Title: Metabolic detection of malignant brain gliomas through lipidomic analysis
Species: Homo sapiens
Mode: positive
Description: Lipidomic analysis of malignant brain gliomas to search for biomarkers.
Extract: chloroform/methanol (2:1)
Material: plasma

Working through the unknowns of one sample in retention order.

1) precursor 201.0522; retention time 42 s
strong (>30%): 71.050 [C4H7O+] 80.949 82.946 83.050 [C5H7O+] 101.060 [C5H9O2+] 119.071 [C5H11O3+] 174.091
medium (5-30%): 62.061 82.990 [H4O3P+] 89.060 [C4H9O2+] 98.097 102.092 137.081 183.042 [C5H12O5P+]
weak (<5%): 127.016 [C2H8O4P+] 142.087 201.052 [C5H14O6P+ precursor]
Call: [M+H]+ of C5H13O6P; best candidate, uncertain: OCC(CO)(CO)COP(O)O. (p = 0.69).
Candidates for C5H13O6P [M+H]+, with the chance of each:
  OCC(CO)(CO)COP(O)O, p=0.69
  not listed, p=0.31

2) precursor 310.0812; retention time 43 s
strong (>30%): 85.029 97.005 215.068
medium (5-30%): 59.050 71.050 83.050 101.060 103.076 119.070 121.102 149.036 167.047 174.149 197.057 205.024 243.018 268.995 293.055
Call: Mass differences fit NH3 to 293.055. By mass alone: 119.070 C5H11O3+, 85.029 C4H5O2+, 71.050 C4H7O+, 59.050 C3H7O+. No formula scored well. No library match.

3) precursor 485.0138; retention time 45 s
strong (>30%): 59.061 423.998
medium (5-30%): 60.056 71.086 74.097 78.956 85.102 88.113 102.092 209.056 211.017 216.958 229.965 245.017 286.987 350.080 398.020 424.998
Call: By mass alone: 88.113 C5H14N+, 85.102 C6H13+, 74.097 C4H12N+, 71.086 C5H11+, 59.061 C2H7N2+. No formula scored well. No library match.

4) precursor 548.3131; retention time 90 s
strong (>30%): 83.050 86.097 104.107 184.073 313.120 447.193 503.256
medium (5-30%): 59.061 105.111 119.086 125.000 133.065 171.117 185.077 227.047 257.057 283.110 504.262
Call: Mass differences fit C2H7N to 503.256. By mass alone: 119.086 C9H11+, 104.107 C5H14NO+, 86.097 C5H12N+, 59.061 C2H7N2+. Often a marker: 104.107 (choline); isomers are possible. No formula scored well. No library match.

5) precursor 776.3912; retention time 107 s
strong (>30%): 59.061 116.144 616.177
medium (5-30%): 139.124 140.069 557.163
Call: By mass alone: 139.124 C8H15N2+, 116.144 C7H18N+, 59.061 C2H7N2+. No formula scored well. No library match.

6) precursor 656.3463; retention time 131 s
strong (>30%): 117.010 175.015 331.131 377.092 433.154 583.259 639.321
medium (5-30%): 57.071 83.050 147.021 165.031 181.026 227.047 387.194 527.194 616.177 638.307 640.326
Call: Mass differences fit NH3 to 639.321. By mass alone: 83.050 C5H7O+, 57.071 C4H9+. No formula scored well. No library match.

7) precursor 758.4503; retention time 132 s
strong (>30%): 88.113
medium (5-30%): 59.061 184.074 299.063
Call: By mass alone: 88.113 C5H14N+, 59.061 C2H7N2+. No formula scored well. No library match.

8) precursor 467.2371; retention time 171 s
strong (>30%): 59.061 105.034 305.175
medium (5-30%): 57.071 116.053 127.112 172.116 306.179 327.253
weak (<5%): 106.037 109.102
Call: By mass alone: 59.061 C2H7N2+, 57.071 C4H9+. No formula scored well. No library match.

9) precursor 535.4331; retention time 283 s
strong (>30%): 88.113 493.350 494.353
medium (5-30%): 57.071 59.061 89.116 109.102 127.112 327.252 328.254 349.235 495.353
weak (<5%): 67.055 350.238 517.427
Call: By mass alone: 109.102 C8H13+, 88.113 C5H14N+, 59.061 C2H7N2+, 57.071 C4H9+. No formula scored well. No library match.

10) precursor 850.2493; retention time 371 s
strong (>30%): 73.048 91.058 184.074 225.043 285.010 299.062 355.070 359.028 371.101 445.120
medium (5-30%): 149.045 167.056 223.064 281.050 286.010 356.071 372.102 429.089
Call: Reads as siloxane background ion. (p = 0.95)

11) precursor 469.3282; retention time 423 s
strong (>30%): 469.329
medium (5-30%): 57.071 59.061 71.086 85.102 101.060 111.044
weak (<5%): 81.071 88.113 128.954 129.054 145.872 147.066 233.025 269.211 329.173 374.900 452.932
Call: By mass alone: 88.113 C5H14N+, 85.102 C6H13+, 81.071 C6H9+, 71.086 C5H11+, 59.061 C2H7N2+, 57.071 C4H9+. Ranked ion formulas (unconfirmed): C25H45N2O6+, score 0.16. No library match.

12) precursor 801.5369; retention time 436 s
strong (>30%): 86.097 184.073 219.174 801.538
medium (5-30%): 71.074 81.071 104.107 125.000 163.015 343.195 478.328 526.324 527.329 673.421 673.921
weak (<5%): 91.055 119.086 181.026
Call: By mass alone: 104.107 C5H14NO+, 86.097 C5H12N+, 81.071 C6H9+. No formula scored well. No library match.

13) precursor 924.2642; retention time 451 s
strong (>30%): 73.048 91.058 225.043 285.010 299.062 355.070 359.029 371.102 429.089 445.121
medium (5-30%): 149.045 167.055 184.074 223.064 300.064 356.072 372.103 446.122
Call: Reads as siloxane background ion. (p = 0.95)

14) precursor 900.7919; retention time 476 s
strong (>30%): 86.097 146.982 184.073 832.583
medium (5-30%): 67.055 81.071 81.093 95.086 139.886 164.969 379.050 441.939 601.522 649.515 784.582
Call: By mass alone: 95.086 C7H11+, 86.097 C5H12N+, 81.071 C6H9+, 67.055 C5H7+. No formula scored well. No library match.

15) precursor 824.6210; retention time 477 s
strong (>30%): 184.074 [C5H15NO4P+]
medium (5-30%): 86.097 [C5H12N+] 125.000 [C2H6O4P+] 544.341 [C28H51NO7P+] 766.576 [C44H81NO7P+]
Call: Best ion formula, uncertain: C47H87NO8P+. A better scan would help confirm this. (p = 0.84)
